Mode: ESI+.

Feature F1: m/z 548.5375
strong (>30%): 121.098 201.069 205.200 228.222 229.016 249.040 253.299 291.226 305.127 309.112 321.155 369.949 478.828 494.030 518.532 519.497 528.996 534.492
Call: Ion formula probably C36H70NO2+. This scan alone may not settle the call. Some main peaks are unassigned, so the spectrum may be mixed. tR 847 s.

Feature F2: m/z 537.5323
strong (>30%): 282.279 [C18H36NO+]
medium (5-30%): 131.080 [C5H11N2O2+] 225.043 256.261 [C16H34NO+] 264.272 281.294 [C18H37N2+] 283.281 299.061 299.302 [C18H39N2O+] 300.062 300.305 318.792 336.802 337.806 369.349 [C22H45N2O2+] 453.784 489.806 537.535 [precursor]
Call: Ion formula probably C34H69N2O2+. The call may need more than this one scan. Estimated probability 0.55. tR 865 s.
Ranked candidates for C34H68N2O2 [M+H]+: N-[2-(hexadecanoylamino)ethyl]hexadecanamide, CCCCCCCCCCCCCCCC(=O)NCCNC(=O)CCCCCCCCCCCCCCC, p=0.32; none of these, p=0.68

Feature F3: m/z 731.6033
strong (>30%): 184.073 [C5H15NO4P+]
medium (5-30%): 115.956 119.956 125.001 [C2H6O4P+] 185.059 187.071 201.011 225.104 279.168 282.272 315.054 327.298 [C19H39N2O2+] 358.222 451.370 530.520 591.564 727.478 731.593
Call: Ion formula probably C41H84N2O6P+. Estimated probability 0.55. tR 724 s.

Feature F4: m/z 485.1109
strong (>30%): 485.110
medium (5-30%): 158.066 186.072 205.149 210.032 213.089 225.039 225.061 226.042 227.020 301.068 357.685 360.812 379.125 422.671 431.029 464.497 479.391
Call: Ion formula probably C23H21F3N2NaO3S+. Another ion of the same compound would help confirm this. Estimated probability 0.74. tR 689 s.

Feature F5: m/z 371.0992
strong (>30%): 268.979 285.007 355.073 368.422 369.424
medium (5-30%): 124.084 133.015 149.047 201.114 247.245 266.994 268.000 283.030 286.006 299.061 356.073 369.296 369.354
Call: Reads as siloxane background ion. This scan alone may not settle the call. Estimated probability 0.79. tR 850 s.

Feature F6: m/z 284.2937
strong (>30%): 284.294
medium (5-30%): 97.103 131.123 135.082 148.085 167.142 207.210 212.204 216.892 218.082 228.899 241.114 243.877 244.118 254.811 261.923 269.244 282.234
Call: Ion formula probably C18H38NO+. This scan alone may not settle the call. Some main peaks are unassigned, so the spectrum may be mixed. tR 737 s.

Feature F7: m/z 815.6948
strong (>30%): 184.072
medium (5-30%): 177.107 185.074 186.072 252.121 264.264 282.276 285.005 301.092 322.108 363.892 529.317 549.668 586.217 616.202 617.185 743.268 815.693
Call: Ion formula probably C47H96N2O6P+. This scan alone may not settle the call. tR 672 s.

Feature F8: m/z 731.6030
strong (>30%): 184.072 [C5H15NO4P+]
medium (5-30%): 124.998 151.151 172.108 185.079 209.135 223.116 245.231 281.268 282.276 [C18H36NO+] 283.145 284.280 451.356 [C24H52O5P+] 452.359 473.340 [C26H50O5P+] 482.809 658.907 731.601 [precursor]
Call: Ion formula probably C41H84N2O6P+. This scan alone may not settle the call. Estimated probability 0.78. tR 713 s.

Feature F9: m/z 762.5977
strong (>30%): 184.072 [C5H15NO4P+] 762.599 [precursor]
medium (5-30%): 133.097 180.982 185.076 219.170 220.173 324.141 339.284 439.214 473.161 565.557 [C37H73O3+] 586.539 [C35H72NO5+] 601.476 617.542 642.468 745.588 759.567
Call: C42H85NO8P+; most likely C42H84NO8P as [M+H]+. No structure assigned. Likely class: Glycerophospholipids. Estimated probability 0.75. tR 777 s.

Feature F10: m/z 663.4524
strong (>30%): 383.142 [C22H24O4P+] 429.085 439.200 [C26H32O4P+] 440.203 495.265 [C30H40O4P+] 496.268 607.386 [C38H56O4P+] 663.451 [precursor]
medium (5-30%): 149.043 239.096 327.074 [C18H16O4P+] 359.027 384.138 439.330 497.261 551.328 [C34H48O4P+] 552.328 608.404
Call: C42H64O4P+; most likely C42H63O4P as [M+H]+. No structure assigned. Estimated probability 0.78. tR 817 s.
Ranked candidates for C42H63O4P [M+H]+: Tris(2,4-di-tert-butylphenyl)phosphate, CC(C)(C)c1ccc(OP(=O)(Oc2ccc(C(C)(C)C)cc2C(C)(C)C)Oc2ccc(C(C)(C)C)cc2C(C)(C)C)c(C(C)(C)C)c1, p=0.21; none of these, p=0.79

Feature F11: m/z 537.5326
strong (>30%): 264.267 [C18H34N+] 282.279 [C18H36NO+] 520.507 [C34H66NO2+]
medium (5-30%): 175.012 223.069 252.268 [C17H34N+] 265.268 281.294 [C18H37N2+] 283.281 299.303 [C18H39N2O+] 373.198 471.792 489.803 502.495 [C34H64NO+] 503.503 521.511 537.529 [precursor]
weak (<5%): 507.259
Call: Ion formula probably C34H69N2O2+. Estimated probability 0.83. tR 836 s.

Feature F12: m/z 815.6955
strong (>30%): 184.071 [C5H15NO4P+]
medium (5-30%): 125.003 184.108 [C6H19NO3P+] 185.078 241.121 244.848 264.265 [C18H34N+] 289.073 299.070 303.996 305.923 365.266 449.337 [C24H50O5P+] 711.197 738.068 780.415 813.673 815.701 [precursor]
Call: Tentatively the lipid SM 42:1;O2 (C47H95N2O6P, [M+H]+). This scan alone may not settle the call. Estimated probability 0.69. tR 666 s.

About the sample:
Source given for the study: mixed oral bacterial isolates
Acquired on: maXis
Medium: SHI medium with sucrose
Material: biofilm extract
Data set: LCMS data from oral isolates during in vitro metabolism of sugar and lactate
Tags: oral bacteria
